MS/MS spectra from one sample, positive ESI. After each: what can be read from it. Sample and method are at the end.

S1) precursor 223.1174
73.0286 [100] "C3H5O2+";
89.0597 [51] "C4H9O2+";
113.9636 [24];
131.9747 [9];
133.0861 [17] "C6H13O3+";
137.9645 [5];
141.9589 [19];
149.0239 [6];
155.9747 [26];
156.9826 [12];
159.9691 [23];
177.9564 [16];
195.1231 [9] "C8H19O5+";
200.9721 [22]
Interpretation: [M+H]+ of C9H18O6; best candidate, uncertain: 2-[2-[2-(2-hydroxyethoxy)ethoxy]ethoxy]ethyl formate, O=COCCOCCOCCOCCO. Class: Carboxylic acids and derivatives. (p = 0.51). RT = 3.8 min.
Ranked candidates for C9H18O6 [M+H]+: 2-[2-[2-(2-hydroxyethoxy)ethoxy]ethoxy]ethyl formate, O=COCCOCCOCCOCCO 0.51 | not listed 0.49

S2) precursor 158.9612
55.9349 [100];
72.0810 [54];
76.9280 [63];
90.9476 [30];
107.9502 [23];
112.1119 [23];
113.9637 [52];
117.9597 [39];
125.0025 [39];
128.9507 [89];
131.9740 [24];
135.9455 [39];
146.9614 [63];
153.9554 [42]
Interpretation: Likely inorganic or metal-containing ion. (p = 0.80). RT = 3.8 min

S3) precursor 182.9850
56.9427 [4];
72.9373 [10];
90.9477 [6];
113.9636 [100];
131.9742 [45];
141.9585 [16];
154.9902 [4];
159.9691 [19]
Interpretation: Likely inorganic or metal-containing ion. (p = 0.80). RT = 4.0 min

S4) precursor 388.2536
56.9014 [3];
73.0653 [2];
80.9482 [15];
82.9451 [2];
89.0596 [100] "C4H9O2+";
133.0858 [60] "C6H13O3+";
177.1128 [19] "C8H17O4+";
287.3491 [3];
293.9728 [3];
371.2275 [25] "C16H35O9+"
Interpretation: Likely Octaethylene glycol, OCCOCCOCCOCCOCCOCCOCCOCCO (C16H34O9, [M+NH4]+). Class: Organooxygen compounds. (p = 0.89). RT = 3.9 min.
Ranked candidates for C16H34O9 [M+NH4]+: Octaethylene glycol, OCCOCCOCCOCCOCCOCCOCCOCCO 0.89 | not listed 0.11

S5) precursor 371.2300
73.0286 [22] "C3H5O2+";
80.9479 [7];
87.0440 [8] "C4H7O2+";
89.0597 [100] "C4H9O2+";
133.0858 [57] "C6H13O3+";
177.1119 [14] "C8H17O4+";
327.2000 [14] "C14H31O8+"
Interpretation: [M+H]+ of C16H34O9; probably Octaethylene glycol, OCCOCCOCCOCCOCCOCCOCCOCCO or a near isomer. (p = 0.77). RT = 4.0 min.
Ranked candidates for C16H34O9 [M+H]+: Octaethylene glycol, OCCOCCOCCOCCOCCOCCOCCOCCO 0.46 | not listed 0.54

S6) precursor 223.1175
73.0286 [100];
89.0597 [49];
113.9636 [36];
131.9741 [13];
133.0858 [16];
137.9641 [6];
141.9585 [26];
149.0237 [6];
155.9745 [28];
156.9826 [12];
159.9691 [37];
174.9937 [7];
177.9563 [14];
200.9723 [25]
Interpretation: [M+H]+ of C9H18O6; best candidate, uncertain: 2-[2-[2-(2-hydroxyethoxy)ethoxy]ethoxy]ethyl formate, O=COCCOCCOCCOCCO. Some main peaks are unassigned, so the spectrum may be mixed. RT = 4.0 min

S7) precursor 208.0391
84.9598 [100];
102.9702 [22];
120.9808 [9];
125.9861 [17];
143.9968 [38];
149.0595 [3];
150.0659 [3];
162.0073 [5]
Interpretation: Probably not a sample metabolite as such: calcium adduct ion, CaC7H10N3O2+. (p = 0.80). RT = 3.8 min

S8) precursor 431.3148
55.0547 [5] "C4H7+";
57.0704 [5] "C4H9+";
69.0702 [7] "C5H9+";
80.9477 [8];
87.0442 [6] "C4H7O2+";
89.0597 [48];
95.0855 [5] "C7H11+";
107.0856 [8] "C8H11+";
119.0854 [100] "C9H11+";
133.0857 [26];
135.0802 [39] "C9H11O+";
385.3107 [40] "C26H41O2+";
413.3064 [20] "C27H41O3+";
431.3140 [8] "precursor"
Interpretation: C27H43O4+; most likely C27H42O4 as [M+H]+. No structure assigned. (p = 0.70). RT = 4.0 min.
Ranked candidates for C27H42O4 [M+H]+: 3beta,5alpha,9alpha-trihydroxycholesta-7,14-dien-6-one, CC(C)CCCC(C)C1CC=C2C3=CC(=O)C4(O)CC(O)CCC4(C)C3(O)CCC21C 0.06 | Cc1cc(CCCCCC(C)(C)C(=O)O)c(CCCCCC2(C(=O)O)CC2)c(C)c1C 0.03 | Cc1cc(CCCCCC2(C(=O)O)CC2)c(CCCCCC(C)(C)C(=O)O)c(C)c1C 0.03 | not listed 0.88

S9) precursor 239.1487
73.0286 [19] "C3H5O2+";
87.0441 [6] "C4H7O2+";
89.0597 [100] "C4H9O2+";
133.0859 [39] "C6H13O3+";
151.0971 [4] "C6H15O4+";
177.1125 [4];
195.1226 [10] "C8H19O5+";
239.1486 [6] "precursor"
Interpretation: [M+H]+ of C10H22O6; probably pentaethylene glycol, OCCOCCOCCOCCOCCO or a near isomer. Class: Organooxygen compounds. (p = 0.82). RT = 3.7 min.
Ranked candidates for C10H22O6 [M+H]+: pentaethylene glycol, OCCOCCOCCOCCOCCO 0.44 | not listed 0.56

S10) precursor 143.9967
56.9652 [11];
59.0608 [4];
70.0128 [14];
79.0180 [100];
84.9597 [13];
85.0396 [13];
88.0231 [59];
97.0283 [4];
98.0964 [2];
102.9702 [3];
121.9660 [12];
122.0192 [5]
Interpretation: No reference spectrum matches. No formula scored well. Fragments with one fitting formula: 79.0180 C5H3O+. RT = 3.9 min

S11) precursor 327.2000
73.0286 [20] "C3H5O2+";
80.9480 [10];
87.0443 [5] "C4H7O2+";
89.0597 [100] "C4H9O2+";
98.9845 [5];
133.0859 [50] "C6H13O3+";
177.1116 [10] "C8H17O4+";
240.9117 [2];
283.1748 [15] "C12H27O7+";
327.2018 [5] "precursor"
Interpretation: Likely heptaethylene glycol, OCCOCCOCCOCCOCCOCCOCCO (C14H30O8, [M+H]+). Class: Organooxygen compounds. (p = 0.74). RT = 4.0 min.
Ranked candidates for C14H30O8 [M+H]+: heptaethylene glycol, OCCOCCOCCOCCOCCOCCOCCO 0.74 | not listed 0.26

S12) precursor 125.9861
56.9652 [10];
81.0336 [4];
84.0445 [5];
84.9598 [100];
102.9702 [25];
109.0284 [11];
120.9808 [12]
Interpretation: Probably not a sample metabolite as such: calcium adduct ion, CaC3H4NO2+. (p = 0.65). RT = 3.7 min

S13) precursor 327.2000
73.0287 [19] "C3H5O2+";
80.9481 [11];
82.9450 [3];
87.0441 [8] "C4H7O2+";
89.0597 [100] "C4H9O2+";
101.0596 [7] "C5H9O2+";
129.0546 [2];
133.0859 [45] "C6H13O3+";
177.1125 [12] "C8H17O4+";
283.1745 [15] "C12H27O7+"
Interpretation: Likely heptaethylene glycol, OCCOCCOCCOCCOCCOCCOCCO (C14H30O8, [M+H]+). Class: Organooxygen compounds. (p = 0.73). RT = 3.6 min.
Ranked candidates for C14H30O8 [M+H]+: heptaethylene glycol, OCCOCCOCCOCCOCCOCCOCCO 0.73 | not listed 0.27

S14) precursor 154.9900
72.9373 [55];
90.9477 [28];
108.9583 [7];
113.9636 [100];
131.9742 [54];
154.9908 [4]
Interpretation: Likely inorganic or metal-containing ion. (p = 0.80). RT = 3.9 min

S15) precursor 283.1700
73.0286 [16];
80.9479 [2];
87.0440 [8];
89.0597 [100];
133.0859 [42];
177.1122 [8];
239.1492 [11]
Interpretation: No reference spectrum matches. No formula scored well. Fragments with one fitting formula: 133.0859 C6H13O3+, 89.0597 C4H9O2+, 87.0440 C4H7O2+, 73.0286 C3H5O2+. Commonly read as 133.0859 (polyethylene glycol unit), 89.0597 (polyethylene glycol unit), though other structures fit. RT = 3.8 min

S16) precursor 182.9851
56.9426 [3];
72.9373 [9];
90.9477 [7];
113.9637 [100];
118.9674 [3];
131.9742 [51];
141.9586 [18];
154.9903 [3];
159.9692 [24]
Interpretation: Likely inorganic or metal-containing ion. (p = 0.80). RT = 3.6 min

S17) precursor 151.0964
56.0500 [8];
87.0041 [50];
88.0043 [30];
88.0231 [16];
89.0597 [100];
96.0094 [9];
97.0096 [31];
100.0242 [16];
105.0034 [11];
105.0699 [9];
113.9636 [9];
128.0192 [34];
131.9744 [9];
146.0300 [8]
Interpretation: Composition C6H15O4+; not identified further. This scan alone may not settle the call. Some main peaks are unassigned, so the spectrum may be mixed. RT = 3.6 min

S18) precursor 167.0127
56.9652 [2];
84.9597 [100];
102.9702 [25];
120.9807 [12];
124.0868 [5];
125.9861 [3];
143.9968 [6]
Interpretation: Likely inorganic or metal-containing ion. (p = 0.80). RT = 3.8 min

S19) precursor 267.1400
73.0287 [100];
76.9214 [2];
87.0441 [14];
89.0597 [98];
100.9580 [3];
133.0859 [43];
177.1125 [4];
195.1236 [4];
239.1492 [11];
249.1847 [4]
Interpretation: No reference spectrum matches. No formula scored well. Fragments with one fitting formula: 89.0597 C4H9O2+, 87.0441 C4H7O2+, 73.0287 C3H5O2+. Commonly read as 89.0597 (polyethylene glycol unit), though other structures fit. RT = 3.6 min

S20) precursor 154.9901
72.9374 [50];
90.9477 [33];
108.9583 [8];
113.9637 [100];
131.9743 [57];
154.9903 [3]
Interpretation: Likely inorganic or metal-containing ion. (p = 0.80). RT = 3.7 min

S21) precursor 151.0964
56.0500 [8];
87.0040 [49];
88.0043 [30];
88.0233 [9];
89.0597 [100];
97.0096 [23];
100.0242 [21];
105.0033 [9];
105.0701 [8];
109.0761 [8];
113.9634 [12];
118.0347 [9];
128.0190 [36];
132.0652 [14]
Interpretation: Likely Triethylene glycol, OCCOCCOCCO (C6H14O4, [M+H]+). Some main peaks are unassigned, so the spectrum may be mixed. RT = 3.8 min

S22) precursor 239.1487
73.0287 [16] "C3H5O2+";
87.0441 [4] "C4H7O2+";
89.0597 [100] "C4H9O2+";
133.0859 [39] "C6H13O3+";
151.0966 [5] "C6H15O4+";
177.1122 [4];
195.1230 [13] "C8H19O5+";
205.1232 [4];
239.1489 [6] "precursor"
Interpretation: Likely pentaethylene glycol, OCCOCCOCCOCCOCCO (C10H22O6, [M+H]+). Class: Organooxygen compounds. (p = 0.88). RT = 3.5 min.
Ranked candidates for C10H22O6 [M+H]+: pentaethylene glycol, OCCOCCOCCOCCOCCO 0.88 | not listed 0.12

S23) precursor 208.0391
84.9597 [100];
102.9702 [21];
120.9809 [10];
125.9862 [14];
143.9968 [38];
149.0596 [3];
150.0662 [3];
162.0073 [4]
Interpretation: Probably not a sample metabolite as such: calcium adduct ion, CaC7H10N3O2+. (p = 0.80). RT = 4.0 min

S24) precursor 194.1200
58.0656 [17] "C3H8N+";
87.0440 [2];
89.0597 [19];
107.0490 [3] "C7H7O+";
133.0859 [4];
135.0440 [51] "C8H7O2+";
136.0474 [2];
194.1175 [100] "precursor"
Interpretation: C11H16NO2+; most likely C11H15NO2 as [M+H]+. No structure assigned. (p = 0.84). RT = 3.7 min.
Ranked candidates for C11H15NO2 [M+H]+: Butyl 4-aminobenzoate, CCCCOC(=O)c1ccc(N)cc1 0.20 | pentyl pyridine-4-carboxylate, CCCCCOC(=O)c1ccncc1 0.04 | not listed 0.76

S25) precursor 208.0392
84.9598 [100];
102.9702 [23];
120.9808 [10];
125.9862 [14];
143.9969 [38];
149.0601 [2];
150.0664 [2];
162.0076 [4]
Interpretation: Probably not a sample metabolite as such: calcium adduct ion, CaC7H10N3O2+. (p = 0.80). RT = 3.6 min

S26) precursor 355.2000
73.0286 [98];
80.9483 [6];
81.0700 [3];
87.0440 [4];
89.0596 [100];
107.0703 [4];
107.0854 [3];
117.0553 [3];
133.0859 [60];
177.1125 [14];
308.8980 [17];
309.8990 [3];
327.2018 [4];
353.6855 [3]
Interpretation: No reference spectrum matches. No formula scored well. Fragments with one fitting formula: 133.0859 C6H13O3+, 89.0596 C4H9O2+, 73.0286 C3H5O2+. Commonly read as 133.0859 (polyethylene glycol unit), 89.0596 (polyethylene glycol unit), though other structures fit. RT = 3.9 min

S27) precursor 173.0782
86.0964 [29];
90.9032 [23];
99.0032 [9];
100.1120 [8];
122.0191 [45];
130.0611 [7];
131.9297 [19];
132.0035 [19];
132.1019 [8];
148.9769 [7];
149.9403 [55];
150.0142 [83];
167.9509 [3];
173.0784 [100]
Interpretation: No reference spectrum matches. No formula scored well. RT = 3.8 min

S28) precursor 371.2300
73.0287 [25] "C3H5O2+";
80.9481 [11];
87.0442 [8] "C4H7O2+";
89.0597 [100] "C4H9O2+";
133.0859 [57] "C6H13O3+";
177.1123 [10] "C8H17O4+";
327.2015 [11] "C14H31O8+"
Interpretation: [M+H]+ of C16H34O9; probably Octaethylene glycol, OCCOCCOCCOCCOCCOCCOCCOCCO or a near isomer. (p = 0.77). RT = 3.6 min.
Ranked candidates for C16H34O9 [M+H]+: Octaethylene glycol, OCCOCCOCCOCCOCCOCCOCCOCCO 0.46 | not listed 0.54

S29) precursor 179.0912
56.9653 [37];
58.0656 [2];
73.0286 [100] "C3H5O2+";
89.0597 [13] "C4H9O2+";
91.0540 [2];
97.9913 [16];
116.0021 [10];
119.0491 [10];
155.9747 [6]
Interpretation: Best ion formula, uncertain: C7H15O5+. (p = 0.63). RT = 3.7 min.
Ranked candidates for C7H14O5 [M+H]+: 2-[2-(2-hydroxyethoxy)ethoxy]ethyl formate, O=COCCOCCOCCO 0.40 | not listed 0.60

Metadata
Source given for the study: environmental samples
MS platform: Q Exactive
Preparation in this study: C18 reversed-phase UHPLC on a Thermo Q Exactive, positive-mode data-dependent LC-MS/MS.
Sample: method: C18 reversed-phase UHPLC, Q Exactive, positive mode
Dataset: EMP 500 Metabolomics
Repository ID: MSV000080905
